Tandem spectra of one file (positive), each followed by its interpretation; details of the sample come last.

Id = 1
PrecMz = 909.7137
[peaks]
601.522, 87 C39H69O4+
618.514, 70
627.462, 169
629.477, 180
653.473, 118 C39H66NaO6+
656.499, 266
669.504, 66 C40H70NaO6+
739.584, 235
740.590, 372 C45H81NaO6+•
757.594, 93
769.596, 391
820.617, 71
821.627, 1329 C50H86NaO7+ (C5H12O lost)
874.758, 73
891.706, 1367 C55H96NaO7+ (H2O lost)
892.717, 239 C55H97NaO7+•
906.842, 62
909.716, 10000 C55H98NaO8+ precursor
END
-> Tentative composition C55H98NaO8+. Eluted at 9.0 min.

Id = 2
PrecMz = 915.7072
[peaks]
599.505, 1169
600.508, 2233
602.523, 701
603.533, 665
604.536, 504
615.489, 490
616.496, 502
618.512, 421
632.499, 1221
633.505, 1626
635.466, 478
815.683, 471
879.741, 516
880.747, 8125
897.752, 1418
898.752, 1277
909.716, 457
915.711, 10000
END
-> Ion formula C57H96NaO7+; adduct and structure open. This ion alone may not settle the call. Eluted at 9.0 min.

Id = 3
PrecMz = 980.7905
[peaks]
293.212, 202 C18H29O3+
599.504, 845 C39H67O4+
601.521, 294 C39H69O4+
613.480, 333 C39H65O5+
631.493, 635 C39H67O6+
647.503, 145 C43H67O4+
649.520, 486 C43H69O4+
651.534, 622 C43H71O4+
653.550, 319 C43H73O4+
665.515, 712 C43H69O5+
681.508, 565 C43H69O6+
845.670, 240 C51H91NO8+•
927.744, 707 C61H99O6+ (2 H2O + NH3 lost)
929.757, 1487
945.754, 1456 C61H101O7+ (H2O + NH3 lost)
962.788, 602 C61H104NO7+ (H2O lost)
963.775, 301
980.792, 10000 C61H106NO8+ precursor
END
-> Tentative composition C61H106NO8+. Eluted at 9.0 min.

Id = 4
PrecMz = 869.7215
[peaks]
277.217, 383 C18H29O2+
313.276, 174 C19H37O3+
385.348, 170 C27H45O+
539.445, 223 C36H59O3+
557.457, 246 C36H61O4+
575.504, 2191 C37H67O4+
587.466, 202 C37H63O5+
589.483, 1254 C37H65O5+
595.473, 340 C39H63O4+
613.483, 3799 C39H65O5+
615.500, 211 C39H67O5+
631.494, 174 C39H67O6+
729.603, 192 C46H81O6+
745.599, 180 C46H81O7+
769.634, 174 C49H85O6+
851.713, 2786 C55H95O6+ (H2O lost)
866.962, 228
869.724, 10000 C55H97O7+ precursor
END
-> C55H97O7+; most likely C55H96O7 as [M+H]+. No structure assigned. Likely class: Glycerolipids. Eluted at 9.0 min.

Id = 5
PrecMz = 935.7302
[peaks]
623.502, 94
635.467, 79 C39H64NaO5+
653.474, 183
655.490, 114
682.513, 337
765.602, 334
766.609, 522
783.609, 190
795.612, 506
817.631, 82 C51H86NaO6+
835.641, 74
846.633, 124
847.642, 1707 C52H88NaO7+ (C5H12O lost)
900.767, 128
917.722, 1890 C57H98NaO7+ (H2O lost)
918.727, 394
932.767, 134
935.732, 10000 C57H100NaO8+ precursor
END
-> Tentative composition C57H100NaO8+. Eluted at 9.0 min.

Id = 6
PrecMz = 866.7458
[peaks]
463.378, 2519 C29H51O4+
537.486, 10000 C34H65O4+
549.485, 1832 C35H65O4+
550.494, 1609
551.494, 2175
559.472, 1549
573.489, 2424
574.492, 1721 C37H66O4+•
575.475, 6859
576.508, 1687 C37H68O4+•
577.511, 2956 C36H67NO4+•
589.481, 4891
603.522, 1889 C35H71O7+
813.698, 1574 C52H93O6+ (2 H2O + NH3 lost)
815.711, 2636
831.722, 6820
848.724, 1673
849.748, 1432 C52H99NO7+•
END
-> Tentative composition C52H100NO8+. Eluted at 9.0 min.

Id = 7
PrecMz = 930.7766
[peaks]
277.216, 1411 C18H29O2+
293.212, 1455 C18H29O3+
597.487, 3115 C39H65O4+
599.502, 2522 C39H67O4+
601.517, 9170 C39H69O4+
603.532, 4817 C39H71O4+
613.481, 8403 C39H65O5+
615.497, 6758 C39H67O5+
629.477, 1846 C39H65O6+
631.492, 9214 C39H67O6+
633.508, 1266 C39H69O6+
755.617, 1842 C48H83O6+
877.726, 4072 C57H97O6+ (2 H2O + NH3 lost)
879.741, 10000
895.736, 6851 C57H99O7+ (H2O + NH3 lost)
912.763, 2534 C57H102NO7+ (H2O lost)
913.747, 1476 C57H101O8+ (NH3 lost)
930.773, 4851 C57H104NO8+ precursor
END
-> Ion formula C57H104NO8+; adduct and structure open. Likely class: Glycerolipids. Eluted at 9.0 min.

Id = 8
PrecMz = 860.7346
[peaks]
277.217, 2188 C18H29O2+
545.457, 378
547.473, 3098 C35H63O4+
549.487, 3567 C35H65O4+
561.451, 3174 C35H61O5+
563.467, 2357 C35H63O5+
573.489, 476 C37H65O4+
575.503, 899 C37H67O4+
577.518, 413 C37H69O4+
587.467, 3694 C37H63O5+
589.482, 2837 C37H65O5+
597.488, 341
601.518, 510 C39H69O4+
603.535, 477 C39H71O4+
615.498, 6128 C39H67O5+
825.694, 876 C53H93O6+ (H2O + NH3 lost)
843.707, 10000 C53H95O7+ (NH3 lost)
860.732, 9302 C53H98NO7+ precursor
END
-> Tentative composition C53H98NO7+. Eluted at 9.1 min.

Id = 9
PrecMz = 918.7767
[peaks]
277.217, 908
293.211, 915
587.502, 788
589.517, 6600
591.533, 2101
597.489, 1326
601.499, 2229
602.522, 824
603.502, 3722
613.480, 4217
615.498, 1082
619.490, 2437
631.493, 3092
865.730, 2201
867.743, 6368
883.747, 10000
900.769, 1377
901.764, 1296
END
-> Tentative composition C56H104NO8+. Eluted at 9.1 min.

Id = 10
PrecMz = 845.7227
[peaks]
259.206, 304
277.217, 1467 C18H29O2+
313.274, 316
505.388, 337
551.504, 6245 C35H67O4+
561.452, 452 C35H61O5+
571.472, 417 C37H63O4+
589.483, 10000 C37H65O5+
617.512, 570 C39H69O5+
827.711, 1658 C53H95O6+ (H2O lost)
845.723, 6670 C53H97O7+ precursor
END
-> Tentative composition C53H97O7+. Eluted at 9.2 min.

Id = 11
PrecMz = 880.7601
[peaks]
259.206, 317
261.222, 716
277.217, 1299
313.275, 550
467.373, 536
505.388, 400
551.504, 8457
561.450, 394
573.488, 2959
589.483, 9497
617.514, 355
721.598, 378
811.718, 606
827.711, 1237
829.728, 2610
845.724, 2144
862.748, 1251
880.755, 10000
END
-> Ion formula C53H102NO8+; adduct and structure open. Eluted at 9.2 min.

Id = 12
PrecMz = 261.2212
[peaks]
67.058, 709
79.057, 1580
81.072, 678
91.055, 862 C7H7+
93.072, 1957
107.088, 1062
121.102, 1486 C9H13+
131.086, 1122 C10H11+
135.117, 1289 C10H15+
145.102, 732 C11H13+
147.117, 626 C11H15+
149.131, 1168
161.133, 613 C12H17+
163.148, 1736 C12H19+ (C6H10O lost)
173.131, 983
177.165, 1191 C13H21+ (C5H8O lost)
243.211, 3567 C18H27+ (H2O lost)
261.222, 10000 C18H29O+ precursor
END
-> Tentatively the lipid FA 18:3 (C18H30O2, [M+H-H2O]+). Eluted at 9.2 min.

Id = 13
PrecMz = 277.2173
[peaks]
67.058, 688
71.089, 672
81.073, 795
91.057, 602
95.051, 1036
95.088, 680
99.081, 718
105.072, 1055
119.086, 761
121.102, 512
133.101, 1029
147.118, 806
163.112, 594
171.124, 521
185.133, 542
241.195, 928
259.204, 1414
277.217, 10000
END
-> Ion formula C18H29O2+; adduct and structure open. Eluted at 9.2 min.

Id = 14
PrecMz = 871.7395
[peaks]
277.217, 1379 C18H29O2+
313.275, 294
541.461, 262
559.472, 275
575.500, 307 C37H67O4+
576.506, 373
577.518, 5674 C37H69O4+
589.483, 4062 C37H65O5+
590.486, 432
591.489, 529
597.486, 394 C39H65O4+
614.486, 662
615.497, 7559 C39H67O5+
731.617, 424 C46H83O6+
747.609, 344 C46H83O7+
771.650, 281
853.727, 2861 C55H97O6+ (H2O lost)
871.737, 10000 C55H99O7+ precursor
END
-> Tentative composition C55H99O7+. Eluted at 9.2 min.

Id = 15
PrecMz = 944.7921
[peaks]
277.216, 1579 C18H29O2+
573.485, 3734 C37H65O4+
577.518, 10000 C37H69O4+
589.483, 4402 C37H65O5+
599.501, 4226 C39H67O4+
613.479, 2802
615.494, 3970
615.532, 2980 C40H71O4+
617.544, 1974
629.510, 1880 C40H69O5+
631.496, 1746 C39H67O6+
645.503, 2535
837.727, 1683 C54H95NO5+•
855.744, 1578 C55H99O6+ (C3H7NO2 lost)
891.745, 1951 C58H99O6+ (2 H2O + NH3 lost)
893.760, 5043
909.759, 5469 C58H101O7+ (H2O + NH3 lost)
926.785, 2864 C58H104NO7+ (H2O lost)
END
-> Likely the lipid HexCer 52:5;O2 (C58H105NO8, [M+H]+). Eluted at 9.2 min.

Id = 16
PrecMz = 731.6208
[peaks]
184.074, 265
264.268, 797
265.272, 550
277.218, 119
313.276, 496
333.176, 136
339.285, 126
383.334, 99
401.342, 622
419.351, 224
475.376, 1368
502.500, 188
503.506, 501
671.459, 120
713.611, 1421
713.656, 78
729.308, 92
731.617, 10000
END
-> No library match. No confident formula. Mass differences fit H2O to 713.611. Eluted at 9.2 min.

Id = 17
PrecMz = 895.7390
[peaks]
277.218, 1166 C18H29O2+
566.522, 185
575.504, 148
599.503, 218 C39H67O4+
601.519, 2483 C39H69O4+
603.534, 289 C39H71O4+
613.484, 4365 C39H65O5+
615.499, 3481 C39H67O5+
639.498, 286 C41H67O5+
860.746, 143
877.733, 231 C57H97O6+ (H2O lost)
895.738, 10000 C57H99O7+ precursor
END
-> Tentative composition C57H99O7+. Eluted at 9.3 min.

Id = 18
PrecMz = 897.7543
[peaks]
277.217, 396 C18H29O2+
475.378, 128
595.472, 164 C37H64NaO4+
597.486, 137 C37H66NaO4+
601.520, 360
603.534, 2103
613.483, 1674 C37H66NaO5+
614.485, 219
615.498, 2905
616.500, 168
617.512, 1001
631.495, 132
757.634, 270
773.626, 150
797.667, 196 C49H90NaO6+
879.744, 2104 C55H100NaO6+ (H2O lost)
894.902, 170
897.754, 10000 C55H102NaO7+ precursor
END
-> Tentative composition C55H102NaO7+. Eluted at 9.3 min.

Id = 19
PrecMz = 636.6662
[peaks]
264.271, 112
268.301, 2820 C18H38N+
286.310, 507 C18H40NO+
337.276, 314
339.286, 220
368.388, 844 C24H50NO+
601.519, 579
618.516, 147
618.652, 2996 C42H84NO+ (H2O lost)
619.522, 113
619.546, 177
634.634, 168
636.665, 10000 C42H86NO2+ precursor
END
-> [M+H]+ of C42H85NO2; a weak lead is N-[(2S,3R)-3-hydroxyoctadecan-2-yl]tetracosanamide, CCCCCCCCCCCCCCCCCCCCCCCC(=O)NC(C)C(O)CCCCCCCCCCCCCCC or something close to it. Eluted at 9.3 min.
Ranked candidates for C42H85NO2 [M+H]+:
N-[(2S,3R)-3-hydroxyoctadecan-2-yl]tetracosanamide, CCCCCCCCCCCCCCCCCCCCCCCC(=O)NC(C)C(O)CCCCCCCCCCCCCCC (52%)
N-(1-hydroxyoctadecan-2-yl)tetracosanamide, CCCCCCCCCCCCCCCCCCCCCCCC(=O)NC(CO)CCCCCCCCCCCCCCCC (5%)
none of these (43%)

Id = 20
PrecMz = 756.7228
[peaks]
262.254, 2979 C18H32N+
264.269, 1119 C18H34N+
280.264, 190 C18H34NO+
500.483, 1987 C34H62NO+
502.499, 745 C34H64NO+
756.722, 10000 C50H94NO3+ precursor
END
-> Tentatively the lipid Cer 50:4;O2 (C50H93NO3, [M+H]+). Eluted at 9.3 min.

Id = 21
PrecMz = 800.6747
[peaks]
155.143, 628 C10H19O+
245.226, 614 C18H29+
262.254, 2263 C18H32N+
263.236, 1187 C18H31O+
264.269, 626 C18H34N+
337.273, 582 C21H37O3+
489.392, 1440 C31H53O4+
491.408, 4385 C31H55O4+
493.420, 571
500.482, 1566 C34H62NO+
503.410, 1637 C32H55O4+
505.426, 514 C32H57O4+
573.491, 754 C37H65O4+
599.502, 6479 C39H67O4+
601.517, 1635 C39H69O4+
782.738, 8477
783.644, 609
800.671, 10000 C50H90NO6+ precursor
END
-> Ion formula C50H90NO6+; adduct and structure open. Likely class: Glycerolipids. Eluted at 9.3 min.

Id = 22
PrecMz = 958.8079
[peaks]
577.519, 416 C37H69O4+
603.535, 1349 C39H71O4+
613.481, 950 C39H65O5+
615.497, 362 C39H67O5+
625.519, 407 C41H69O4+
627.534, 347 C41H71O4+
629.550, 1445 C41H73O4+
631.494, 782 C39H67O6+
631.563, 801 C41H75O4+
641.514, 1155 C41H69O5+
643.528, 623 C41H71O5+
659.523, 994 C41H71O6+
905.757, 1273 C59H101O6+ (2 H2O + NH3 lost)
907.775, 3206
923.766, 3069 C59H103O7+ (H2O + NH3 lost)
940.797, 833 C59H106NO7+ (H2O lost)
941.780, 310 C59H105O8+ (NH3 lost)
958.807, 10000 C59H108NO8+ precursor
END
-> Tentative composition C59H108NO8+. Eluted at 9.3 min.

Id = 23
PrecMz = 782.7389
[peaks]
184.074, 349
262.254, 1744 C18H32N+
264.269, 2859 C18H34N+
280.264, 283 C18H34NO+
500.482, 1248 C34H62NO+
502.499, 2140 C34H64NO+
523.472, 136
780.255, 144
782.739, 10000 C52H96NO3+ precursor
END
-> C52H96NO3+; most likely C52H95NO3 as [M+H]+. No structure assigned. Eluted at 9.4 min.

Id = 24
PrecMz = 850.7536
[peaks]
535.471, 681 C34H63O4+
537.486, 1824 C34H65O4+
549.484, 1053
550.492, 1005
551.468, 1242 C34H63O5+
563.508, 1094 C36H67O4+
565.494, 634
575.499, 660
576.506, 1510
577.482, 4866 C36H65O5+
578.522, 1721
591.496, 3059 C37H67O5+
593.511, 695 C37H69O5+
605.513, 585 C38H69O5+
832.743, 637 C52H98NO6+ (H2O lost)
832.764, 450
833.725, 1694 C52H97O7+ (NH3 lost)
850.751, 10000 C52H100NO7+ precursor
END
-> Tentative composition C52H100NO7+. Eluted at 9.4 min.

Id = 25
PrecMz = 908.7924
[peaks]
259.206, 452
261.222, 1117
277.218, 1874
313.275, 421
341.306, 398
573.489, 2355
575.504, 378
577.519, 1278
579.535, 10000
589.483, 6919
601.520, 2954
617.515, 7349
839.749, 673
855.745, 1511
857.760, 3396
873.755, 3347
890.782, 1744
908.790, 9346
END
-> C55H106NO8+; most likely C55H102O8 as [M+NH4]+. No structure assigned. Eluted at 9.4 min.

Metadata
Organism: Rattus norvegicus
Material: mammary gland fat pad
Method: QTOF positive mode
Title: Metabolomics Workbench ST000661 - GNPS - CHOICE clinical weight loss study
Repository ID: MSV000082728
